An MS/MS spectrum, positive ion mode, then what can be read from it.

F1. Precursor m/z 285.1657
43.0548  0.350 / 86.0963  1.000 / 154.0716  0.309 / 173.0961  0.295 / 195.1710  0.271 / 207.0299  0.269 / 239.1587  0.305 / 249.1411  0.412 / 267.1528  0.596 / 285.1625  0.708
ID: Losses from the precursor: CH2O2 to 239.1587. Small ions: 86.0963 C5H12N+, 43.0548 C3H7+. Possible markers: 86.0963 (leucine or isoleucine immonium). tR 123 s.

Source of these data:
Sample origin: Homo sapiens
Mass spectrometer: 6545 Q-TOF LC/MS
Study design: The study tests how chromatographic conditions affect compound identification in untargeted metabolomics of human samples. HILIC and reversed-phase LC were compared while varying injection volume, sample dilution, gradient length and iterative acquisition.
Dose: 5 uL injection
Method: reversed-phase LC
Title: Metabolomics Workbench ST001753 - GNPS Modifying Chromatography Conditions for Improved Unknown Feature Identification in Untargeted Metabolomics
Keywords: GNPS
